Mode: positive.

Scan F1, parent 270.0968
strong (>30%): 165.0542 [C9H9O3+]
medium (5-30%): 67.0542 [C5H7+] 81.0697 [C6H9+] 93.0697 [C7H9+] 107.0852 [C8H11+] 149.1321 155.0699 [C8H11O3+] 159.1164
weak (<5%): 57.0337 [C3H5O+] 69.0698 [C5H9+] 79.0541 [C6H7+] 83.0853 [C6H11+] 95.0853 [C7H11+] 121.1009 [C9H13+] 166.0575
Call: Best ion formula, uncertain: C12H16NO6+. (p = 0.61). tR 4.9 min.

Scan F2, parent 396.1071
strong (>30%): 319.0593 [C19H11O5+] 361.0696 [C21H13O6+]
medium (5-30%): 291.0643 [C18H11O4+] 320.0635 328.0707 362.0730
weak (<5%): 240.9663
Call: Best ion formula, uncertain: C21H18NO7+. (p = 0.80). tR 4.9 min.

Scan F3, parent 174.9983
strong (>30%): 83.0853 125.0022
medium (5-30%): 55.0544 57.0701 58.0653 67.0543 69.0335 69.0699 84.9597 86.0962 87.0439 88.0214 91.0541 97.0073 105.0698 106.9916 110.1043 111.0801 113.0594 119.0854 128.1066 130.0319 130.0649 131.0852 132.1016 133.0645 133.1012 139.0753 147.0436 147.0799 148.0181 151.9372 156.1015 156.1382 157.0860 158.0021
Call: No annotation. tR 1.4 min.

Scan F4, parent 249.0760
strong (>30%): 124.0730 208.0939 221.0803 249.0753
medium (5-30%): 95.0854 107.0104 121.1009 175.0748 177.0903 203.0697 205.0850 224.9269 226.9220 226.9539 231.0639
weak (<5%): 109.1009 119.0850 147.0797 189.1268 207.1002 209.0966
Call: Best ion formula, uncertain: C13H13O5+. This scan alone may not settle the call. Some main peaks are unassigned, so the spectrum may be mixed. tR 1.3 min.

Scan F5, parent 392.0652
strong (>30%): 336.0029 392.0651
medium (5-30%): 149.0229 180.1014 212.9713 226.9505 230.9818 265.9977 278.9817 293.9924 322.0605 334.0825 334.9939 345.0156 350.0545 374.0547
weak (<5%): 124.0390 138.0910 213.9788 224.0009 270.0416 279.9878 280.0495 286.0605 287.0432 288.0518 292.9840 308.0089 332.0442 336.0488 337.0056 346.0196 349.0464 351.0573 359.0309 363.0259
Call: Candidate ion formulas, none certain: C14H20NO8P2+ 0.63. If right, neutral C14H19NO8P2, [M+H]+. Assuming C14H20NO8P2+: peaks explained: 374.0547 C14H18NO7P2+, 350.0545 C12H18NO7P2+, 336.0029 C10H12NO8P2+, 332.0442 C12H16NO6P2+, 322.0605 C11H18NO6P2+, 293.9924 C8H10NO7P2+, 287.0432 C8H17O7P2+, 280.0495 C9H16NO5P2+, 278.9817 C8H9O7P2+, 265.9977 C7H10NO6P2+, 230.9818 C4H9O7P2+, 226.9505 C4H5O7P2+, 212.9713 C4H7O6P2+, 180.1014 C10H14NO2+, 149.0229 C8H5O3+, 138.0910 C8H12NO+, 124.0390 C6H6NO2+. Losses from the precursor: H2O to 374.0547, C2H2O to 350.0545, C4H8 to 336.0029. tR 4.8 min.

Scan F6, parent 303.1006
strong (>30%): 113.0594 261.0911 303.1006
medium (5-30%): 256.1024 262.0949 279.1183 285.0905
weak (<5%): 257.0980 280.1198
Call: C20H15O3+; most likely C20H14O3 as [M+H]+. No structure assigned. tR 4.8 min.

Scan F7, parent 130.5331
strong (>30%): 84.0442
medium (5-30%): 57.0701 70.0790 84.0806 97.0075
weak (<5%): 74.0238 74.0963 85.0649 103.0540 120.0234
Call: Unassigned. tR 4.2 min.

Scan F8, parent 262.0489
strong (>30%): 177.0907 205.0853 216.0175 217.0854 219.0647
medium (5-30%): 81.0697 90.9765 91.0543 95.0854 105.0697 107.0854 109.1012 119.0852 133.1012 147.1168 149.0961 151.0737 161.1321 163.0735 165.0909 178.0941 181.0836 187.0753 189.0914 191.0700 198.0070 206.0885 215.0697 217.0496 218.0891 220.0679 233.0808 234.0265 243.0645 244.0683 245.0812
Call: Probably not a sample metabolite as such: calcium adduct ion, CaC7H15N4O2Cl+. (p = 0.64). tR 0.5 min.

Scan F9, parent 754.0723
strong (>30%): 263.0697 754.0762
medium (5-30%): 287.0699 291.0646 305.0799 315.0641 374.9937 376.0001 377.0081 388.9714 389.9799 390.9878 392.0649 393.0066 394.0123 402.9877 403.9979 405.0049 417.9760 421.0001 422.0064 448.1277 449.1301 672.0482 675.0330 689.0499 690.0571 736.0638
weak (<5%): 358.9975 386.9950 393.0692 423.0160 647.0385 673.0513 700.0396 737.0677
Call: Losses from the precursor: H2O to 736.0638, 3 H2O to 700.0396, CH2O2 + H2O to 690.0571. tR 5.0 min.

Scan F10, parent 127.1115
strong (>30%): 57.0701 [C4H9+] 71.0490 [C4H7O+] 85.0646 [C5H9O+] 127.1115 [C8H15O+ precursor]
medium (5-30%): 67.0542 [C5H7+] 81.0697 [C6H9+] 82.0650 109.0284 109.0646 109.1010 [C8H13+]
weak (<5%): 69.0697 [C5H9+] 85.0282 110.0596
Call: C8H15O+; most likely C8H14O as [M+H]+. No structure assigned. (p = 0.85). tR 3.3 min.
Ranked candidates for C8H14O [M+H]+: Oct-1-en-3-one, C=CC(=O)CCCCC: 26%; 3-ethenylhex-1-en-3-ol, C=CC(O)(C=C)CCC: 5%; octa-1,5-dien-4-ol, C=CCC(O)C=CCC: 4%; 4-methylhepta-1,6-dien-4-ol, C=CCC(C)(O)CC=C: 4%; none of these: 61%

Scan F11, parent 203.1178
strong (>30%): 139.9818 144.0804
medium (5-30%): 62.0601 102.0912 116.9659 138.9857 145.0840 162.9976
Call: C12H15N2O+; most likely C12H14N2O as [M+H]+. No structure assigned. tR 3.5 min.

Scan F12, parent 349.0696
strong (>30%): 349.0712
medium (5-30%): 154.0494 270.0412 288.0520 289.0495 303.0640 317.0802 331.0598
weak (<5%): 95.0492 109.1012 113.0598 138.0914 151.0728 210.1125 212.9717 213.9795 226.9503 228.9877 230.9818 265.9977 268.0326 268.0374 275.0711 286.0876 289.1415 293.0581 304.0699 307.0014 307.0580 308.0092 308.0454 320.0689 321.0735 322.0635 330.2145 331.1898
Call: The ion is C20H13O6+. tR 4.5 min.

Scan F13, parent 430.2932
strong (>30%): 74.0963 [C4H12N+] 214.1069 [C10H16NO4+] 390.0703 412.2837 [C26H38NO3+]
medium (5-30%): 105.0697 [C8H9+] 119.0852 [C9H11+] 161.1321 [C12H17+] 163.1478 [C12H19+] 170.1171 [C9H16NO2+] 182.1172 [C10H16NO2+] 196.0960 [C10H14NO3+] 196.1326 [C11H18NO2+] 215.1104 225.1636 [C17H21+] 231.1741 [C16H23O+] 289.1769 316.2262 [C20H30NO2+] 334.0079 340.2260 [C22H30NO2+] 343.0206 358.2371 [C22H32NO3+] 367.1867 374.0547 384.2895 [C25H38NO2+] 388.2832 [C24H38NO3+] 389.0695 394.2739 [C26H36NO2+] 399.2130 411.2892 413.2881 415.0932 430.2950 [C26H40NO4+ precursor]
weak (<5%): 95.0855 [C7H11+] 211.0578 276.9883 290.1807
Call: Tentatively CCC(C)c1c(O)c(C(=O)C2C3C(C)CC(C)CC3C=CC2C2(C)OC2C)c(O)n1C (C26H39NO4, [M+H]+). (p = 0.69). tR 5.2 min.
Ranked candidates for C26H39NO4 [M+H]+: CCC(C)c1c(O)c(C(=O)C2C3C(C)CC(C)CC3C=CC2C2(C)OC2C)c(O)n1C: 69%; C=C(C(C)O)C1C=CC2CC(C)CC(C)C2C1C(O)=C1C(=O)C(C(C)CC)N(C)C1=O: 8%; CC1=CC2CC(C)CC(C)C2C(C(=O)C2=C(O)C(C(C)C)N(C)C2=O)C1C1(C)OC1C: 3%; none of these: 20%

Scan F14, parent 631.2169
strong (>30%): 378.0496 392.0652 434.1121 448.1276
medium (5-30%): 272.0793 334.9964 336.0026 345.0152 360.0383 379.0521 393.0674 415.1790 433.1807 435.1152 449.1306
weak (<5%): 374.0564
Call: No confident match or formula. tR 4.4 min.

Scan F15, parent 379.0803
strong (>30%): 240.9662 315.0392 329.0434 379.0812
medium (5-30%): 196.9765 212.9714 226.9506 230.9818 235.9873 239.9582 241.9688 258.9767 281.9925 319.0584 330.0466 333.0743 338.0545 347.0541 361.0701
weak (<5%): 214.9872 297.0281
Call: Best ion formula, uncertain: C21H15O7+. This scan alone may not settle the call. Some main peaks are unassigned, so the spectrum may be mixed. tR 4.7 min.

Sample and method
MS platform: Q Exactive
Study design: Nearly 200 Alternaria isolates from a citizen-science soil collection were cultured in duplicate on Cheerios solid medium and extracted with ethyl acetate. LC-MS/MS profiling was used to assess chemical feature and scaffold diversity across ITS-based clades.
This injection: run type: standard; method: C18 reverse phase, positive ESI, Q Exactive; extract: ethyl acetate; material: altertoxin II
Data set: Chemical and Genetic Fungal Diversity
